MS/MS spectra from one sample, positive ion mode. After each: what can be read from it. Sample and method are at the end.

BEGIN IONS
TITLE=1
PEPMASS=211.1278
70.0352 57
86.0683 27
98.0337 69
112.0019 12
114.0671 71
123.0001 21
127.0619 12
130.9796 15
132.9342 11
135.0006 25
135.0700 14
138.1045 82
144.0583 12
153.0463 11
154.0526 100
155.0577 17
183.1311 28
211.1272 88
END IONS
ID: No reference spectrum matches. No confident formula. Retention time: 54 s.

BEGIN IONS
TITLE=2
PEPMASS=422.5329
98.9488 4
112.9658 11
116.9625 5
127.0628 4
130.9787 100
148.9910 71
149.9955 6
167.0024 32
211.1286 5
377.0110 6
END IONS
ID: Likely inorganic or metal-containing ion. Retention time: 56 s.

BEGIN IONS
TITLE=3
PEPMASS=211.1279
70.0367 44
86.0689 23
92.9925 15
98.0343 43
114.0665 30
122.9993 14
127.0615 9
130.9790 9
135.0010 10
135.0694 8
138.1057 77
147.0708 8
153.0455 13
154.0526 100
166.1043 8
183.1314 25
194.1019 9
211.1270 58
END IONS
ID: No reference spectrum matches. No confident formula. Precursor loses CO to 183.1314. Small ions: 114.0665 C4H8N3O+, 98.0343 C3H4N3O+. Retention time: 56 s.

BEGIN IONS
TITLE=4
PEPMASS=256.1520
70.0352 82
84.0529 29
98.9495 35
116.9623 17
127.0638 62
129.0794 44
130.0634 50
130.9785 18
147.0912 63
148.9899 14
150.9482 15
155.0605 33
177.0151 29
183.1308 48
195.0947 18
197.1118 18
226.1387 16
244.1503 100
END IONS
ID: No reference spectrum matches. No confident formula. Small ions: 147.0912 C9H11N2+. Retention time: 61 s.

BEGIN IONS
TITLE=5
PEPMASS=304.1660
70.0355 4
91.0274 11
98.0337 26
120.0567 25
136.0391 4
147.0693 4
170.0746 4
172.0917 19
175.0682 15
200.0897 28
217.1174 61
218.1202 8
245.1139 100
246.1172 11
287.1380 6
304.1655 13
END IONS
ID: Probably not a sample metabolite as such: magnesium adduct ion, MgC14H29O3Cl+. Retention time: 62 s.

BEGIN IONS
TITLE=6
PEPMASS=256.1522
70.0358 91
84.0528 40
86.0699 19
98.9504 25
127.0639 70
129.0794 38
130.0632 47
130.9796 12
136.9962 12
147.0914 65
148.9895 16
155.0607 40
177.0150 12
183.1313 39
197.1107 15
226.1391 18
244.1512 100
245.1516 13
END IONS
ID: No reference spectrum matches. No confident formula. Small ions: 147.0914 C9H11N2+. Retention time: 64 s.

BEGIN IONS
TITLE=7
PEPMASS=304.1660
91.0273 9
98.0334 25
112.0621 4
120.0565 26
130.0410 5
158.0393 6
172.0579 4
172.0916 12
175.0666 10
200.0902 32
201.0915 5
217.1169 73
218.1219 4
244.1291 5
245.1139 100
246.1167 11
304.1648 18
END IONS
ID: Probably not a sample metabolite as such: magnesium adduct ion, MgC14H29O3Cl+. Retention time: 64 s.

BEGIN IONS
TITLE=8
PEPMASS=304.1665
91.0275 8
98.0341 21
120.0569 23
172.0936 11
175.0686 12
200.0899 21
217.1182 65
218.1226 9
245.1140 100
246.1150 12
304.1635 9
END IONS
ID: Probably not a sample metabolite as such: magnesium adduct ion, MgC14H29O3Cl+. Retention time: 66 s.

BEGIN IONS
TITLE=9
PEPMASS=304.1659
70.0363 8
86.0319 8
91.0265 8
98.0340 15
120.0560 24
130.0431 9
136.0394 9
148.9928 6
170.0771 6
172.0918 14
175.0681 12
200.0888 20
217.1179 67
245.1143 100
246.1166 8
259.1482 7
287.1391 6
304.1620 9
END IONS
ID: Probably not a sample metabolite as such: magnesium adduct ion, MgC14H29O3Cl+. Retention time: 68 s.

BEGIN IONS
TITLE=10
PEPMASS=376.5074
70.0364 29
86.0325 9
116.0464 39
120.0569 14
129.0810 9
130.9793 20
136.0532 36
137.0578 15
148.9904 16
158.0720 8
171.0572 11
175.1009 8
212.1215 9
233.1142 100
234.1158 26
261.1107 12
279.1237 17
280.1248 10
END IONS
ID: Likely inorganic or metal-containing ion. A better scan would help confirm this. Retention time: 75 s.

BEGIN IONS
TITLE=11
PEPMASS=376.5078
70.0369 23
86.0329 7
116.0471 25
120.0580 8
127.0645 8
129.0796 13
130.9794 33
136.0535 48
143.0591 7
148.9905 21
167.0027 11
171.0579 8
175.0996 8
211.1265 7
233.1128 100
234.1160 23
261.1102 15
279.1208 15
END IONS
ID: Likely inorganic or metal-containing ion. A better scan would help confirm this. Retention time: 77 s.

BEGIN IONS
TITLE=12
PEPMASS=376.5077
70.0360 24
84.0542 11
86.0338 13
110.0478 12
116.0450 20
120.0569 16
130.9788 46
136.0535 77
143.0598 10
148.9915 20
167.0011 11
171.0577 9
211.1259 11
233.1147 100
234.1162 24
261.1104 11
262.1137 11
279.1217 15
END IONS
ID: Likely inorganic or metal-containing ion. A better scan would help confirm this. Retention time: 79 s.

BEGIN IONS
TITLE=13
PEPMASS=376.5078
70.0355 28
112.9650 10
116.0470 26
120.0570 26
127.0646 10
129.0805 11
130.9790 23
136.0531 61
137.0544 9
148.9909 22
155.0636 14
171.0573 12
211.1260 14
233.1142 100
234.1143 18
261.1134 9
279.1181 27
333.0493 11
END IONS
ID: Likely inorganic or metal-containing ion. A better scan would help confirm this. Retention time: 80 s.

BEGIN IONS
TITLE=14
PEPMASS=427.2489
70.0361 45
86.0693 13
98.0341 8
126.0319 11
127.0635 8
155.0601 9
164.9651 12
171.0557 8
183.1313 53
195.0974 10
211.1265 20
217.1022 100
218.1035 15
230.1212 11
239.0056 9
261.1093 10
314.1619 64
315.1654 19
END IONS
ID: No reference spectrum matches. No confident formula. Retention time: 82 s.

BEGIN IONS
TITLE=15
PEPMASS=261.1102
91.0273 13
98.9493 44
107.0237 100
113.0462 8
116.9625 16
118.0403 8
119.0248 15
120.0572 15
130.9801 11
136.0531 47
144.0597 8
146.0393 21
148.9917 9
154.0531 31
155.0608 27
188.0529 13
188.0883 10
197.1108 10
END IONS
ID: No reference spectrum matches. No confident formula. Small ions: 155.0608 C10H7N2+, 118.0403 C6H4N3+. Retention time: 83 s.

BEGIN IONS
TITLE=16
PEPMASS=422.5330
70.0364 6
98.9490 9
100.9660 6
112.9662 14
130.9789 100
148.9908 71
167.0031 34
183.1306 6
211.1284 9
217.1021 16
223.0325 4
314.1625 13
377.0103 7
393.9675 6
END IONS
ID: Likely inorganic or metal-containing ion. Retention time: 87 s.

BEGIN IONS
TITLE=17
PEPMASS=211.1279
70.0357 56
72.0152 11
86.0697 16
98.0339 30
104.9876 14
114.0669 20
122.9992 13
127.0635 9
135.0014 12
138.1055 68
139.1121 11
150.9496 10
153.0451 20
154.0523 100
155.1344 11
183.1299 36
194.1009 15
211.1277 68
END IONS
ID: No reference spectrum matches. No confident formula. Precursor loses NH3 to 194.1009. Retention time: 87 s.

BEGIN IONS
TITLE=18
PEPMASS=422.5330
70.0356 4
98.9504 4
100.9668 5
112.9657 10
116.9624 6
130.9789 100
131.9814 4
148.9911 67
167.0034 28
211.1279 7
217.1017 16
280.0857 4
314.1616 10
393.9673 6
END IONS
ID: Likely inorganic or metal-containing ion. Retention time: 88 s.

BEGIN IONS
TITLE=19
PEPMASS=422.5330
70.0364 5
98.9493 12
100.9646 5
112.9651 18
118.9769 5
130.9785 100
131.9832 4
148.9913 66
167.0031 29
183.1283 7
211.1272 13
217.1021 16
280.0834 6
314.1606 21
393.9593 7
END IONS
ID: Likely inorganic or metal-containing ion. Retention time: 92 s.

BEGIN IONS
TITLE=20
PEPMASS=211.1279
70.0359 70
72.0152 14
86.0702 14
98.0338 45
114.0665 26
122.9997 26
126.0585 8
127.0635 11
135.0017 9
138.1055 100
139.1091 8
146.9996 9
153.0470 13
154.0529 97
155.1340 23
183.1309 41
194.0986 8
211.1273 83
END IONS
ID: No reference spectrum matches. No confident formula. Small ions: 114.0665 C4H8N3O+. Retention time: 92 s.

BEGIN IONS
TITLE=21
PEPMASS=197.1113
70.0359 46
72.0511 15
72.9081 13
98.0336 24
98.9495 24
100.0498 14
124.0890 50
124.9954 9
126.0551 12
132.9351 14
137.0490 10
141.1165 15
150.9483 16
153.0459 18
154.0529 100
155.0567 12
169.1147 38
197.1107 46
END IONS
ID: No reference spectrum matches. No confident formula. Retention time: 93 s.

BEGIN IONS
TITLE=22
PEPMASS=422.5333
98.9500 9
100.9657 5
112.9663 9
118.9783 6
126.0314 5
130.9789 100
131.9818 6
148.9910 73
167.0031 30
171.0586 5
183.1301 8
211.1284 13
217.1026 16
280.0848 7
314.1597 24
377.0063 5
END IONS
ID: Likely inorganic or metal-containing ion. A better scan would help confirm this. Retention time: 93 s.

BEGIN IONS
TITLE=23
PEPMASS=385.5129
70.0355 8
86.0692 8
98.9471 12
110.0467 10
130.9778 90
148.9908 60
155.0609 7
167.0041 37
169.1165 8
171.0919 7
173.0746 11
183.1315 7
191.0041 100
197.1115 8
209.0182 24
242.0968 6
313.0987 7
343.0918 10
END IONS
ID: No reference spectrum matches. No confident formula. Small ions: 171.0919 C11H11N2+, 155.0609 C10H7N2+. Retention time: 108 s.

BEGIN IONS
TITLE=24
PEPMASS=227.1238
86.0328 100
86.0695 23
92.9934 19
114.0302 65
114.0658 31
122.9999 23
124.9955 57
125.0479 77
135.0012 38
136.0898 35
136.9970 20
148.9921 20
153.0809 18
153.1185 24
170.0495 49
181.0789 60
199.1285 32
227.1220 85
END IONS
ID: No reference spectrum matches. No confident formula. Precursor loses CO to 199.1285. Small ions: 114.0658 C4H8N3O+. Retention time: 119 s.

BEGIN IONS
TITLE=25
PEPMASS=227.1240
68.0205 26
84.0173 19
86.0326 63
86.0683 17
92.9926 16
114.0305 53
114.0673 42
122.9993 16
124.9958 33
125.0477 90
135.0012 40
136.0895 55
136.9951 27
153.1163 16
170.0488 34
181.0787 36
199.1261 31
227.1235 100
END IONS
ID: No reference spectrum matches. No confident formula. Retention time: 121 s.

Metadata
Sample origin: Bacillus sp.
Acquired on: impact HD
Preparation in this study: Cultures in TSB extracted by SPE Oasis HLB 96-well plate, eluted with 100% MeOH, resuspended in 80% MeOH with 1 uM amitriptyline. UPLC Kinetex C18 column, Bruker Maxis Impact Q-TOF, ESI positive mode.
Run details: material: culture extract of skin isolate; medium: TSB; setting: human skin isolate; extract: SPE HLB, 100% MeOH elution
Study: Human Skin Microbiome Isolates
Keywords: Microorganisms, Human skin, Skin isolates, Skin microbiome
